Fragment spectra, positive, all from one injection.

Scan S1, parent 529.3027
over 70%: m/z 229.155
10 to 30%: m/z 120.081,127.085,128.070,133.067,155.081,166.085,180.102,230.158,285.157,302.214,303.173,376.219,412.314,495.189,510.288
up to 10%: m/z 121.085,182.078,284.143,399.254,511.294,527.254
Tentative composition C28H41N4O6+. Another ion of the same compound would help confirm this. Retention 4.0 min.
Assigned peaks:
  284.143: C21H18N+
  229.155: C11H21N2O3+
  180.102: C10H14NO2+
  166.085: C7H10N4O+•
  155.081: C7H11N2O2+
  128.070: C6H10NO2+
  120.081: C8H10N+

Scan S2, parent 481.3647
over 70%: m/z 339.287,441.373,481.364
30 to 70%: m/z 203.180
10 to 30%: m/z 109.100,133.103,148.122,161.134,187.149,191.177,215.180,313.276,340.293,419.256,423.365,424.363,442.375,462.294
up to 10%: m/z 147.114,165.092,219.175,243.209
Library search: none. No formula scored well. Retention 7.1 min.

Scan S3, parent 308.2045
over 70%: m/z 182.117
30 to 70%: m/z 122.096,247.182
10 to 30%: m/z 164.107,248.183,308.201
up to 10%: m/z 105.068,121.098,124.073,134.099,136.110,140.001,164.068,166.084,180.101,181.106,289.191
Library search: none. No formula scored well. Small ions: 164.107 C10H14NO+, 122.096 C8H12N+. Retention 4.6 min.

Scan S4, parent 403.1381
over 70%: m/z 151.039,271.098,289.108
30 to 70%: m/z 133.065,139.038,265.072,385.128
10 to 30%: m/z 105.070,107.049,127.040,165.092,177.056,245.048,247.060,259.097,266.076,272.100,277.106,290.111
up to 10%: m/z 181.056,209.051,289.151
Tentative composition C21H23O8+. Retention 4.0 min.
Assigned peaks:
  385.128: C21H21O7+ loss of H2O
  289.108: C16H17O5+
  277.106: C15H17O5+
  271.098: C16H15O4+
  265.072: C13H13O6+
  259.097: C15H15O4+
  247.060: C13H11O5+
  151.039: C8H7O3+
  139.038: C7H7O3+
  133.065: C9H9O+
  107.049: C7H7O+
  105.070: C8H9+

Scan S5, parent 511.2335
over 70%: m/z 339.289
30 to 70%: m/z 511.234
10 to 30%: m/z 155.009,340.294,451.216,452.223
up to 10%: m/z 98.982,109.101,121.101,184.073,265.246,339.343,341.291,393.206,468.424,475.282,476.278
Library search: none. No formula scored well. Small ions: 121.101 C9H13+, 109.101 C8H13+. Retention 7.3 min.

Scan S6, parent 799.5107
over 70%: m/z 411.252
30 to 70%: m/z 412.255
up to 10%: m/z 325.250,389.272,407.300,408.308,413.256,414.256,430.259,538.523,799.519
Tentative composition C48H72NaO8+. Retention 5.7 min.
Assigned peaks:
  799.519: precursor
  325.250: C21H34NaO+

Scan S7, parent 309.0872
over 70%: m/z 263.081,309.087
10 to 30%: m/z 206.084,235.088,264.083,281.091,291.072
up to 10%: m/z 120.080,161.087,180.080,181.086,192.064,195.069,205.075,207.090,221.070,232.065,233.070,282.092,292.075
[M+H]+ of C17H12N2O4, probably Flazin, O=C(O)c1cc2c([nH]c3ccccc32)c(-c2ccc(CO)o2)n1. Retention 4.4 min.
Candidates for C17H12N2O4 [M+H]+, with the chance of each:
  Flazin, O=C(O)c1cc2c([nH]c3ccccc32)c(-c2ccc(CO)o2)n1 0.80
  none of these 0.20
Assigned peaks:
  309.087: precursor
  281.091: C16H13N2O3+ loss of CO
  263.081: C16H11N2O2+ loss of CH2O2
  233.070: C15H9N2O+ loss of C2H4O3
  221.070: C14H9N2O+ loss of C3H4O3
  206.084: C14H10N2+•
  205.075: C14H9N2+
  180.080: C13H10N+

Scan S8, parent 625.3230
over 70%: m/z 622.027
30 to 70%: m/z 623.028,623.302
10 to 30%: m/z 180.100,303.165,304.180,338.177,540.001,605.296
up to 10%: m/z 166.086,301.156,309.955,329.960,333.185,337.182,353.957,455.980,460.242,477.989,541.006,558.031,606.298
Tentative composition C33H45N4O8+. Another ion of the same compound would help confirm this. Much of the strong signal is not assigned to this ion. Retention 4.9 min.

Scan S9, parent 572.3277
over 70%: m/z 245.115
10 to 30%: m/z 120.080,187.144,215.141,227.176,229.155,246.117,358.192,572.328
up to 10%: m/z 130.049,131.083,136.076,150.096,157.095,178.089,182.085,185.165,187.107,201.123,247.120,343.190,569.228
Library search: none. No formula scored well. Small ions: 136.076 C8H10NO+, 130.049 C5H8NO3+, 120.080 C8H10N+. Retention 3.6 min.

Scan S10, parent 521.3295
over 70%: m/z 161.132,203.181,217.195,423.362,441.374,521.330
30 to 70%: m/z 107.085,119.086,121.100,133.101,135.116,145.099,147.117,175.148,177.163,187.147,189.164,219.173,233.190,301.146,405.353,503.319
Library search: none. No formula scored well. Losses from the precursor: H2O to 503.319, SO3 to 441.374. Small ions: 161.132 C12H17+, 147.117 C11H15+, 135.116 C10H15+, 133.101 C10H13+, 119.086 C9H11+, 107.085 C8H11+. Retention 5.8 min.

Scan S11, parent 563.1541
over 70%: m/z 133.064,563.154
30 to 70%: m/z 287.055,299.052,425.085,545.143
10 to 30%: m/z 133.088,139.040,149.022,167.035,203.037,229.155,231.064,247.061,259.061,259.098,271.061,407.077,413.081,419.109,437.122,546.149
C30H27O11+; most likely C30H26O11 as [M+H]+. No structure assigned. Retention 4.2 min.
Assigned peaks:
  563.154: precursor
  545.143: C30H25O10+ loss of H2O
  437.122: C24H21O8+
  425.085: C22H17O9+
  407.077: C22H15O8+
  287.055: C15H11O6+
  271.061: C15H11O5+
  259.098: C15H15O4+
  259.061: C14H11O5+
  247.061: C13H11O5+
  231.064: C13H11O4+
  167.035: C8H7O4+
  149.022: C8H5O3+
  133.064: C9H9O+

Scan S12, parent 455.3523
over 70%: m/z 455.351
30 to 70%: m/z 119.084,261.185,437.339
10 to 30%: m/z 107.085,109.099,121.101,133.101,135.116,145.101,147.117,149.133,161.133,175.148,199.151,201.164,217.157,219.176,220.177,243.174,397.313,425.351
Ion formula C30H47O3+; adduct and structure open. Class: Prenol lipids. Retention 7.6 min.
Assigned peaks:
  455.351: precursor
  437.339: C30H45O2+ loss of H2O
  261.185: C17H25O2+
  243.174: C17H23O+
  201.164: C15H21+
  175.148: C13H19+
  161.133: C12H17+
  149.133: C11H17+
  147.117: C11H15+
  145.101: C11H13+
  135.116: C10H15+
  133.101: C10H13+
  121.101: C9H13+
  107.085: C8H11+

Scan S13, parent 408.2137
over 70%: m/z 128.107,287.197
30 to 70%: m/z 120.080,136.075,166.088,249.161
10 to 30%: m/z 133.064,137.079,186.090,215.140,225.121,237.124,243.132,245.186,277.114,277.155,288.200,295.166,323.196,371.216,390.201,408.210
Tentative composition C20H30N3O6+. Retention 3.7 min.
Candidates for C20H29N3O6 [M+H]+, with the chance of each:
  Glu-Ile-Phe, CCC(C)C(NC(=O)C(N)CCC(=O)O)C(=O)NC(Cc1ccccc1)C(=O)O 0.15
  Leu-Glu-Phe, CC(C)CC(N)C(=O)NC(CCC(=O)O)C(=O)NC(Cc1ccccc1)C(=O)O 0.06
  Ile-Glu-Phe, CCC(C)C(N)C(=O)NC(CCC(=O)O)C(=O)NC(Cc1ccccc1)C(=O)O 0.04
  Glu-Leu-Phe, CC(C)CC(NC(=O)C(N)CCC(=O)O)C(=O)NC(Cc1ccccc1)C(=O)O 0.04
  none of these 0.71
Assigned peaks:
  408.210: precursor
  390.201: C20H28N3O5+ loss of H2O
  323.196: C17H27N2O4+ loss of C3H3NO2
  295.166: C15H23N2O4+
  287.197: C14H27N2O4+
  277.155: C15H21N2O3+
  249.161: C14H21N2O2+
  245.186: C12H25N2O3+
  237.124: C12H17N2O3+
  186.090: C12H12NO+
  136.075: C8H10NO+
  133.064: C9H9O+
  128.107: C7H14NO+
  120.080: C8H10N+

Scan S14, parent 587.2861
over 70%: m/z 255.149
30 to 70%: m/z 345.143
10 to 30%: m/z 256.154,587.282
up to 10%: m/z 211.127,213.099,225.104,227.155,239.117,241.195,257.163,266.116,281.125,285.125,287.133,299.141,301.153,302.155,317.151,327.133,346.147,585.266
Tentative composition C33H39N4O6+. This spectrum alone may not be enough to confirm it. Retention 5.9 min.
Candidates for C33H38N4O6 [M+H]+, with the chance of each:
  C=CC1=C(C)C(Cc2[nH]c(C=c3[nH]c(=CC4=NC(=O)C(C)C4=CC)c(C)c3CCC(=O)O)c(CCC(=O)O)c2C)NC1=O 0.25
  none of these 0.75
Assigned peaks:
  587.282: precursor
  345.143: C18H21N2O5+
  327.133: C18H19N2O4+
  255.149: C16H19N2O+
  239.117: C15H15N2O+
  227.155: C15H19N2+

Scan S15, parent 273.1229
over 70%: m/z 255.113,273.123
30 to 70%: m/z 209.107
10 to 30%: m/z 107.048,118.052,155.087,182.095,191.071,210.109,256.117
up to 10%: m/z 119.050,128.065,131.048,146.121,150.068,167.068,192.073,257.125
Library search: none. Candidate ion formulas, none certain: C15H17N2O3+, score 0.94. If right, neutral C15H16N2O3, [M+H]+. If C15H17N2O3+: fragment formulas: 255.113 C15H15N2O2+, 209.107 C14H13N2+, 191.071 C11H11O3+, 131.048 C9H7O+, 107.048 C7H7O+. Losses from the precursor: H2O to 255.113, CH2O2 + H2O to 209.107. Retention 3.3 min.

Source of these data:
Organism or sample type: Homo sapiens
Instrument: maXis
Study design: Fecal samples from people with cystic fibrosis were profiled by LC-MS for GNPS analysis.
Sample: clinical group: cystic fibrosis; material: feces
Data set: CF Fecal study
Keywords: cystic fibrosis, fecal
Repository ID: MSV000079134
